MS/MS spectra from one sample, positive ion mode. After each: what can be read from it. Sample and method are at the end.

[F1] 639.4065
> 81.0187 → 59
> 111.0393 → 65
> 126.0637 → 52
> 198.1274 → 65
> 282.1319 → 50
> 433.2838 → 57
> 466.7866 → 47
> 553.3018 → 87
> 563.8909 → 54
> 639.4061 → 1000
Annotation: Ion formula probably C33H60NaO10+. A better scan would help confirm this. RT = 17.4 min

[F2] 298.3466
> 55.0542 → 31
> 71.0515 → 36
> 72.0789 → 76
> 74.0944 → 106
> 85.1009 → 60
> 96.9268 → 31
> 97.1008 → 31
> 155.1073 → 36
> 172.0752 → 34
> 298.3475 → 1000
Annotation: Ion formula C20H44N+; adduct and structure open. RT = 17.2 min

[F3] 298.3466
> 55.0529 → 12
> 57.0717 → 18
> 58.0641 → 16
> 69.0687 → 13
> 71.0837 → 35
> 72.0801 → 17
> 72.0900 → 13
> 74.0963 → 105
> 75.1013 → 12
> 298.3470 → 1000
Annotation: Ion formula C20H44N+; adduct and structure open. RT = 17.2 min

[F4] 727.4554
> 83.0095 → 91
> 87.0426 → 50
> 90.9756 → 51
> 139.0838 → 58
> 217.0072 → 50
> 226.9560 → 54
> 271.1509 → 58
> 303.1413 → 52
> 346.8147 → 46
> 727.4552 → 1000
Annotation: No formula scored well. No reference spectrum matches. RT = 17.3 min

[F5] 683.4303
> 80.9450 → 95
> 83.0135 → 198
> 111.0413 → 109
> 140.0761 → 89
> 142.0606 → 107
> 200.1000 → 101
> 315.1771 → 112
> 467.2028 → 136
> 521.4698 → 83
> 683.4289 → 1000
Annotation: Low-mass fragments fit 142.0606 C5H8N3O2+, 83.0135 C4H3O2+. No formula scored well. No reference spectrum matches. RT = 17.3 min

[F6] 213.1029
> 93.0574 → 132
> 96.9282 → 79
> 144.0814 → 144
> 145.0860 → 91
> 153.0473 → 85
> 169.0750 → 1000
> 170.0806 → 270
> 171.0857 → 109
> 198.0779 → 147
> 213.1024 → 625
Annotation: Ion formula C13H13N2O+; adduct and structure open. A better scan would help confirm this. RT = 17.3 min

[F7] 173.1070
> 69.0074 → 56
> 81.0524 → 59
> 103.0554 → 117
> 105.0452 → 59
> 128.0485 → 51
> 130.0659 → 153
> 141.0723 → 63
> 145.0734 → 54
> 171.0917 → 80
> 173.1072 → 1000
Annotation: Neutral losses: C2H7N to 128.0485, C5H8 to 105.0452. Ion formula probably C11H13N2+. RT = 17.2 min

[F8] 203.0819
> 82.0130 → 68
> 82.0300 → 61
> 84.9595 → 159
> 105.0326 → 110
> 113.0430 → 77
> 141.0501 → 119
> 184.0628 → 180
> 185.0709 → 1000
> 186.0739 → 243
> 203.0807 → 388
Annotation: Neutral losses: H2O to 185.0709. Likely Vasicinone, O=c1c2ccccc2nc2n1CCC2O (C11H10N2O2, [M+H]+). Likely class: Diazanaphthalenes. A better scan would help confirm this. (p = 0.82). RT = 17.3 min.
Candidates for C11H10N2O2 [M+H]+, with the chance of each: Vasicinone, O=c1c2ccccc2nc2n1CCC2O: 0.82; not listed: 0.18

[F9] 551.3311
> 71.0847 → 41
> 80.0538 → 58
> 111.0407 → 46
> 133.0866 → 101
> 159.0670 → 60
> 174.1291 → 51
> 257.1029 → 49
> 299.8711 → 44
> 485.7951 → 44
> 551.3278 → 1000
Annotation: Low-mass fragments fit 133.0866 C6H13O3+. No formula scored well. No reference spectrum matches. RT = 17.3 min

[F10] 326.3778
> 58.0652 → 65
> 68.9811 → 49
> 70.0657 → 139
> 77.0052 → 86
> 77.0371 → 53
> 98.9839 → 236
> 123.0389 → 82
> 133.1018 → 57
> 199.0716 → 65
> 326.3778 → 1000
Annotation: Ion formula C22H48N+; adduct and structure open. A better scan would help confirm this. RT = 17.4 min

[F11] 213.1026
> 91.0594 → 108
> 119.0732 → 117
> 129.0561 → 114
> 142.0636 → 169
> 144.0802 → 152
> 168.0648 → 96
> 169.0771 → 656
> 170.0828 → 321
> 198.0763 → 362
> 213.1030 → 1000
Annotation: Ion formula C13H13N2O+; adduct and structure open. A better scan would help confirm this. RT = 17.3 min

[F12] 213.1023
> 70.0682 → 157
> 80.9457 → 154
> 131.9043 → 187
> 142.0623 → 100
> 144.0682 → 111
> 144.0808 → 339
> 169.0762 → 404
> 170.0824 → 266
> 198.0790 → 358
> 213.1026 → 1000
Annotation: Likely formula C13H12N2O ([M+H]+, ion C13H13N2O+). RT = 17.3 min

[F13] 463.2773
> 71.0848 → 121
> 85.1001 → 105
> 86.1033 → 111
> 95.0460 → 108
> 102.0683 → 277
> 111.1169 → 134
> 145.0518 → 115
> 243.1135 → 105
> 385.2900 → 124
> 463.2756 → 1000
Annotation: Low-mass fragments fit 111.1169 C8H15+, 71.0848 C5H11+. No formula scored well. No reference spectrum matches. RT = 17.3 min

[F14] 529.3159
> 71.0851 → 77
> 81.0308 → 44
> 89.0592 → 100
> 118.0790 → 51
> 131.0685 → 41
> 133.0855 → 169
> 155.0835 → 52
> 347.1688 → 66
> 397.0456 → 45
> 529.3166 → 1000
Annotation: Low-mass fragments fit 89.0592 C4H9O2+, 71.0851 C5H11+. No formula scored well. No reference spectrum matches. RT = 17.3 min

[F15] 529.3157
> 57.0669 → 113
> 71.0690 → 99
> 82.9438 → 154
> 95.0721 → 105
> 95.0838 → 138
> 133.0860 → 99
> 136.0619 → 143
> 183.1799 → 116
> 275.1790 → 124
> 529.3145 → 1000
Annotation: Low-mass fragments fit 136.0619 C5H6N5+, 133.0860 C6H13O3+. No formula scored well. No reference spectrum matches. RT = 17.2 min

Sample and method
Organism: Pseudomonas aeruginosa
MS platform: timsTOF Pro
Method: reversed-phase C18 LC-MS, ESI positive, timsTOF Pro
Material: bacterial cell pellet
Extract: methanol
Strain: isolate F2166
Medium: LB medium
Time: grown to OD600 about 2
Project: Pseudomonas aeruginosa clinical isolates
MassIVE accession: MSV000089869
